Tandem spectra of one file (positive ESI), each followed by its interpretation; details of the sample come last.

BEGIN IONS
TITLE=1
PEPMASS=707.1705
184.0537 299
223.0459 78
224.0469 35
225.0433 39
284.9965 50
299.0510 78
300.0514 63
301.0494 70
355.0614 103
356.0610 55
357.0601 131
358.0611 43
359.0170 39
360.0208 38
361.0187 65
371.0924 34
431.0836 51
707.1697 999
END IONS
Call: Formula candidates: C30H35N4O12S2+ 0.13. Observed at 6.9 min.

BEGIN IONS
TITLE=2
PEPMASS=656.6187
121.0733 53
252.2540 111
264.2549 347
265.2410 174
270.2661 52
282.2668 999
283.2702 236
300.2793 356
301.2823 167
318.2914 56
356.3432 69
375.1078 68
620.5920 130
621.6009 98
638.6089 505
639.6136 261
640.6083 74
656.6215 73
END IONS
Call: Best ion formula, uncertain: C40H82NO5+. Much of the strong signal is not assigned to this ion. Observed at 7.0 min.

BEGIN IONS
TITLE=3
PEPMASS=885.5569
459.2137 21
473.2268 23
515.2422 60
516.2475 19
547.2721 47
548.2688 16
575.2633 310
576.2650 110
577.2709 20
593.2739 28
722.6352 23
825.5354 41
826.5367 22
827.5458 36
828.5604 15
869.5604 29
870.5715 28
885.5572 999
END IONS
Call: Best ion formula, uncertain: C55H73N4O6+. The call may need more than this one scan. Observed at 7.2 min.

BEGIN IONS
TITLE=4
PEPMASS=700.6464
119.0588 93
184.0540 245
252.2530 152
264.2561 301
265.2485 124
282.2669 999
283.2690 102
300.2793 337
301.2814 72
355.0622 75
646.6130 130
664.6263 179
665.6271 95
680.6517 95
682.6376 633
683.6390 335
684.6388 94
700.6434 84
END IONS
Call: Best ion formula, uncertain: C42H86NO6+. This scan alone may not settle the call. Much of the strong signal is not assigned to this ion. Observed at 7.2 min.

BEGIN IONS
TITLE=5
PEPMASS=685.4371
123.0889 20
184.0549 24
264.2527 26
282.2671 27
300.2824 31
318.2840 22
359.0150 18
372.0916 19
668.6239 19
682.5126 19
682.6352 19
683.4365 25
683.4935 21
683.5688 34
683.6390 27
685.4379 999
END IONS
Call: Ion formula C42H63NaO4P+; adduct and structure open. Another ion of the same compound would help confirm this. Observed at 7.3 min.

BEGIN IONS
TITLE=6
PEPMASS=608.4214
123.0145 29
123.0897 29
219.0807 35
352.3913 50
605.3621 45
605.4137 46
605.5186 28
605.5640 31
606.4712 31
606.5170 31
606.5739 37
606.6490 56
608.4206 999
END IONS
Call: Best ion formula, uncertain: C36H60NNaO3P+. Another ion of the same compound would help confirm this. Observed at 7.9 min.

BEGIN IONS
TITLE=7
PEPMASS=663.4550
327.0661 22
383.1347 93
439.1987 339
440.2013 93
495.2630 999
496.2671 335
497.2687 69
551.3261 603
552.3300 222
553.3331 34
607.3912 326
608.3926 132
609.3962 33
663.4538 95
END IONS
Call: Ion formula C42H64O4P+; adduct and structure open. This scan alone may not settle the call. Observed at 8.4 min.

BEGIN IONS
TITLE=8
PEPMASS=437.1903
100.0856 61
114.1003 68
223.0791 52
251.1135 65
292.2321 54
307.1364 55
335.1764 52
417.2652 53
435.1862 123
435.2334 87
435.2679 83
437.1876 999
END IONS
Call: Best ion formula, uncertain: C25H29N2O3S+. This scan alone may not settle the call. Observed at 8.8 min.

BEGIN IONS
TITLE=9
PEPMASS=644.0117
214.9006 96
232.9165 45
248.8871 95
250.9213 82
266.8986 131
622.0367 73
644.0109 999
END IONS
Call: Reads as inorganic or metal-containing ion. (p = 0.80). Observed at 9.6 min.

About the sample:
Acquired on: impact HD
This injection: run type: blank
Project: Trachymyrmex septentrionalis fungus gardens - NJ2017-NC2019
